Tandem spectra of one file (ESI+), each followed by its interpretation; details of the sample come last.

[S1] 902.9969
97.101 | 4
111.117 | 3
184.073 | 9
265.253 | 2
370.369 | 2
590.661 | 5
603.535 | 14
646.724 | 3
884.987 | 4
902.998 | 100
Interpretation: Losses from the precursor: H2O to 884.987. Low-mass fragments fit 111.117 C8H15+, 97.101 C7H13+. No formula scored well. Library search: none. Retention time: 74.7 min.

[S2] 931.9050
95.085 | 44 = C7H11+
97.101 | 76 = C7H13+
109.101 | 36 = C8H13+
111.117 | 40 = C8H15+
257.248 | 69 = C16H33O2+
265.252 | 47 = C18H33O+
285.279 | 79 = C18H37O2+
604.538 | 67
631.563 | 35
632.569 | 100
Interpretation: Tentative composition C61H119O5+. This scan alone may not settle the call. (p = 0.75). Retention time: 74.8 min.

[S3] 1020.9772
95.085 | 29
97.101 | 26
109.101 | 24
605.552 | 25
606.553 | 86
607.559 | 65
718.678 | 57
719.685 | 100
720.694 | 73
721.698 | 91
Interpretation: Composition C65H128NO6+; not identified further. What was isolated is the M+2 isotope of that ion. Retention time: 74.8 min.

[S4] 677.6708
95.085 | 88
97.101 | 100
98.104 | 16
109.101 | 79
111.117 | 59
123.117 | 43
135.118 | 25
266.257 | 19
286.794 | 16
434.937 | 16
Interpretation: Low-mass fragments fit 123.117 C9H15+, 111.117 C8H15+, 109.101 C8H13+, 97.101 C7H13+, 95.085 C7H11+. Formula candidates: C47H85N2+, score 0.26. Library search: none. Retention time: 74.9 min.

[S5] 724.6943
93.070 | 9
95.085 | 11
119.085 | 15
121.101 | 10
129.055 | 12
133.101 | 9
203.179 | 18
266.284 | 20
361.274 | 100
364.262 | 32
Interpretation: Tentative composition C49H90NO2+. This scan alone may not settle the call. Retention time: 74.9 min.

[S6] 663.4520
356.389 | 8
439.204 | 7 = C26H32O4P+
495.266 | 79 = C30H40O4P+
551.329 | 100 = C34H48O4P+
607.391 | 45 = C38H56O4P+ (loss of C4H8)
663.455 | 7 = C42H64O4P+ precursor
Interpretation: Tentatively Tris(2,4-di-tert-butylphenyl)phosphate, CC(C)(C)c1ccc(OP(=O)(Oc2ccc(C(C)(C)C)cc2C(C)(C)C)Oc2ccc(C(C)(C)C)cc2C(C)(C)C)c(C(C)(C)C)c1 (C42H63O4P, [M+H]+). (p = 0.54). Retention time: 74.9 min.
Possible structures for C42H63O4P [M+H]+ (probability): Tris(2,4-di-tert-butylphenyl)phosphate, CC(C)(C)c1ccc(OP(=O)(Oc2ccc(C(C)(C)C)cc2C(C)(C)C)Oc2ccc(C(C)(C)C)cc2C(C)(C)C)c(C(C)(C)C)c1, p=54%; tris(3,5-ditert-butylphenyl) phosphate, CC(C)(C)c1cc(OP(=O)(Oc2cc(C(C)(C)C)cc(C(C)(C)C)c2)Oc2cc(C(C)(C)C)cc(C(C)(C)C)c2)cc(C(C)(C)C)c1, p=4%; none of these, p=42%

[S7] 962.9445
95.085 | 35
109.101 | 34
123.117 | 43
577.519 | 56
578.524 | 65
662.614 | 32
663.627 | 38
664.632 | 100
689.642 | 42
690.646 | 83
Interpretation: Tentative composition C62H124NO5+. This scan alone may not settle the call. Retention time: 75.0 min.

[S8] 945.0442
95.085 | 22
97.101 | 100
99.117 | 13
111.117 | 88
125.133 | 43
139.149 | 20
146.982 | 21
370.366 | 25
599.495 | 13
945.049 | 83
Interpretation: Low-mass fragments fit 139.149 C10H19+, 125.133 C9H17+, 111.117 C8H15+, 99.117 C7H15+, 97.101 C7H13+, 95.085 C7H11+. No formula scored well. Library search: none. Retention time: 75.2 min.

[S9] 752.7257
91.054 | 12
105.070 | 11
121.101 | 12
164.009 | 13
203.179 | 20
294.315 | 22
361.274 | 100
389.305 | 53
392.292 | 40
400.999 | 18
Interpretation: Tentative composition C51H94NO2+. This scan alone may not settle the call. Retention time: 75.6 min.

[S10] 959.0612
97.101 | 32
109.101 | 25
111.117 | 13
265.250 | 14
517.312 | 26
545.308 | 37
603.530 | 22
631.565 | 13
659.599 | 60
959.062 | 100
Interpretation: Low-mass fragments fit 111.117 C8H15+, 109.101 C8H13+, 97.101 C7H13+. No formula scored well. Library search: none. Retention time: 75.7 min.

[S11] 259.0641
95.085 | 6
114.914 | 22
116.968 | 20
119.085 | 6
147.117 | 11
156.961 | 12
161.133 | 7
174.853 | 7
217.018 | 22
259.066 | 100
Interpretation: Losses from the precursor: C3H6 to 217.018. Low-mass fragments fit 119.085 C9H11+, 95.085 C7H11+. No formula scored well. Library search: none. Retention time: 75.7 min.

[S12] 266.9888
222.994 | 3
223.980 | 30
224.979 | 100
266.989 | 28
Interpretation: Likely inorganic or metal-containing ion. (p = 0.80). Retention time: 75.8 min.

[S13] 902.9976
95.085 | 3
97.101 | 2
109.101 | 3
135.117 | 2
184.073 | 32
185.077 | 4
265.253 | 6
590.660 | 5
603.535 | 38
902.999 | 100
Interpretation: Low-mass fragments fit 135.117 C10H15+, 109.101 C8H13+, 97.101 C7H13+, 95.085 C7H11+. No formula scored well. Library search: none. Retention time: 75.9 min.

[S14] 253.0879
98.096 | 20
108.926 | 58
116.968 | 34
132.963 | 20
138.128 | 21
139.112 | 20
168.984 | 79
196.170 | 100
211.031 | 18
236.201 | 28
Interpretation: Low-mass fragments fit 139.112 C9H15O+. No formula scored well. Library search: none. Retention time: 76.3 min.

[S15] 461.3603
109.100 | 10 = C8H13+
138.000 | 6
149.023 | 100 = C8H5O3+
179.026 | 11
195.099 | 11
255.121 | 14
269.137 | 8
387.233 | 11
401.251 | 6
461.357 | 27
Interpretation: Tentative composition C29H49O4+. (p = 0.72). Retention time: 76.4 min.
Possible structures for C29H48O4 [M+H]+ (probability): 1-O-decyl 2-O-undecyl benzene-1,2-dicarboxylate, CCCCCCCCCCCOC(=O)c1ccccc1C(=O)OCCCCCCCCCC, p=11%; 2-henicosoxycarbonylbenzoic acid, CCCCCCCCCCCCCCCCCCCCCOC(=O)c1ccccc1C(=O)O, p=4%; none of these, p=85%

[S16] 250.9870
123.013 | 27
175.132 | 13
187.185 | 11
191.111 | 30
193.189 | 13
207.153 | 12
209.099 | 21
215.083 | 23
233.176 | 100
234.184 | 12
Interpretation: Likely inorganic or metal-containing ion. This scan alone may not settle the call. (p = 0.78). Retention time: 76.4 min.

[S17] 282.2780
95.085 | 4 = C7H11+
97.101 | 6 = C7H13+
111.117 | 5 = C8H15+
114.091 | 5 = C6H12NO+
128.107 | 4 = C7H14NO+
135.117 | 5 = C10H15+
149.133 | 5 = C11H17+
247.242 | 23 = C18H31+ (loss of H2O + NH3)
265.253 | 22 = C18H33O+ (loss of NH3)
282.279 | 100 = C18H36NO+ precursor
Interpretation: A weak lead: FA 18:1 amide, C18H35NO, [M+H]+. (p = 0.61). Retention time: 76.4 min.

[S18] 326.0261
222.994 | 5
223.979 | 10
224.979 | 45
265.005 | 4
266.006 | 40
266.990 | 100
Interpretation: Losses from the precursor: C2H4O2 to 266.006. Formula candidates: C12H12N3O4S2+, score 0.18. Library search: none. Retention time: 76.5 min.

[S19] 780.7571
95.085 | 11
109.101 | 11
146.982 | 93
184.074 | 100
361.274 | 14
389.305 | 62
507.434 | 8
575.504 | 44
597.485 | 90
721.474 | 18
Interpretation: Low-mass fragments fit 109.101 C8H13+, 95.085 C7H11+. No formula scored well. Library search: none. Retention time: 76.6 min.

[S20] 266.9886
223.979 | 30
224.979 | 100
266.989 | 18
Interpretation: Likely inorganic or metal-containing ion. (p = 0.80). Retention time: 76.8 min.

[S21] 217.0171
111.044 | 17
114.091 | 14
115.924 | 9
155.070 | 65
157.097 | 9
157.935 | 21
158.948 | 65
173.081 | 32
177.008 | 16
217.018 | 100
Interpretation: No formula scored well. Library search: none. Retention time: 76.9 min.

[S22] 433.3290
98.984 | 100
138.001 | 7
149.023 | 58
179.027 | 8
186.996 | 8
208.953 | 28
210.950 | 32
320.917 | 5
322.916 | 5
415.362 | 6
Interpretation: Tentative composition C27H45O4+. This scan alone may not settle the call. Retention time: 77.0 min.

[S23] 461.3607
95.085 | 10 = C7H11+
138.001 | 8
149.023 | 100 = C8H5O3+
179.026 | 15
195.100 | 8
255.120 | 11
269.134 | 8
387.232 | 10
401.254 | 9
403.230 | 9
Interpretation: Tentative composition C29H49O4+. (p = 0.72). Retention time: 77.3 min.
Possible structures for C29H48O4 [M+H]+ (probability): 1-O-decyl 2-O-undecyl benzene-1,2-dicarboxylate, CCCCCCCCCCCOC(=O)c1ccccc1C(=O)OCCCCCCCCCC, p=11%; 2-henicosoxycarbonylbenzoic acid, CCCCCCCCCCCCCCCCCCCCCOC(=O)c1ccccc1C(=O)O, p=4%; none of these, p=85%

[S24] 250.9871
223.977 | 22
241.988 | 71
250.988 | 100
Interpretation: Likely inorganic or metal-containing ion. (p = 0.80). Retention time: 77.4 min.

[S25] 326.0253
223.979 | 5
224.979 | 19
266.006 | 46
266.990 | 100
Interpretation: Losses from the precursor: C2H4O2 to 266.006. Formula candidates: C12H12N3O4S2+, score 0.80. If right, neutral C12H11N3O4S2, [M+H]+. If C12H12N3O4S2+: peaks explained: 266.990 C10H7N2O3S2+, 266.006 C10H8N3O2S2+, 224.979 C8H5N2O2S2+, 223.979 C4H6N3O4S2+. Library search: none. Retention time: 77.6 min.

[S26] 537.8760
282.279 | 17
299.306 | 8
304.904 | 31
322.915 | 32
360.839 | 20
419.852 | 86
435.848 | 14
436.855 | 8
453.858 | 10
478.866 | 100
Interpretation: Likely inorganic or metal-containing ion. (p = 0.80). Retention time: 77.6 min.

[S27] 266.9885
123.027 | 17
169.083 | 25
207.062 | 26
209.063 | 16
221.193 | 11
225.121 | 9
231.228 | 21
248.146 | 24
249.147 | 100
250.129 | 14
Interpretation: Likely inorganic or metal-containing ion. This scan alone may not settle the call. (p = 0.78). Retention time: 78.0 min.

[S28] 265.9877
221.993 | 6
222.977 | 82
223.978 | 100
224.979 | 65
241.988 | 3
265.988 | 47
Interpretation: Likely inorganic or metal-containing ion. (p = 0.80). Retention time: 78.0 min.

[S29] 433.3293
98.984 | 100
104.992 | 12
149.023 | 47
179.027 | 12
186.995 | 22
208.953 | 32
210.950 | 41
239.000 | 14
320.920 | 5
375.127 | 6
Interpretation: Tentative composition C27H45O4+. This scan alone may not settle the call. Retention time: 78.1 min.

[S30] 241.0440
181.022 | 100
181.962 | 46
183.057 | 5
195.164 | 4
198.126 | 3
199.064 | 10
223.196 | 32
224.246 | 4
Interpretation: Likely inorganic or metal-containing ion. This scan alone may not settle the call. (p = 0.78). Retention time: 78.2 min.

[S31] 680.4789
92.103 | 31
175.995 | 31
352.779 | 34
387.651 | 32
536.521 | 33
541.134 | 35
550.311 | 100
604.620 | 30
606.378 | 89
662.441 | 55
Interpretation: Tentative composition C42H67NO4P+. This ion alone may not settle the call. Retention time: 78.4 min.

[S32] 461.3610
123.041 | 6
138.001 | 7
149.023 | 100 = C8H5O3+
179.027 | 19
195.100 | 10
255.121 | 8
387.222 | 7
401.248 | 7
403.225 | 8
461.355 | 43
Interpretation: Tentative composition C29H49O4+. (p = 0.72). Retention time: 78.5 min.
Possible structures for C29H48O4 [M+H]+ (probability): 1-O-decyl 2-O-undecyl benzene-1,2-dicarboxylate, CCCCCCCCCCCOC(=O)c1ccccc1C(=O)OCCCCCCCCCC, p=11%; 2-henicosoxycarbonylbenzoic acid, CCCCCCCCCCCCCCCCCCCCCOC(=O)c1ccccc1C(=O)O, p=4%; none of these, p=85%

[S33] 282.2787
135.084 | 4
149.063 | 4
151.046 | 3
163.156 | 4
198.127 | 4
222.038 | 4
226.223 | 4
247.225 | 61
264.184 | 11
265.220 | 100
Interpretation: Tentative composition C18H36NO+. Much of the strong signal is not assigned to this ion. Retention time: 78.5 min.

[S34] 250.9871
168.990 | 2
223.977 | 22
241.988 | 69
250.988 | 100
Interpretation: Likely inorganic or metal-containing ion. (p = 0.80). Retention time: 78.5 min.

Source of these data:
Organism or sample type: Homo sapiens
Acquired on: LTQ Orbitrap Velos
Preparation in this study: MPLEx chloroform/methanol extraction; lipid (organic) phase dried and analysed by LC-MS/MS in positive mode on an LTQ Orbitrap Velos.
Method: lipidomics, positive mode
Material: Calu-3 2B4 cells
Time: 0 hours
Treatment: MERS-CoV delta16 mutant infection
Study: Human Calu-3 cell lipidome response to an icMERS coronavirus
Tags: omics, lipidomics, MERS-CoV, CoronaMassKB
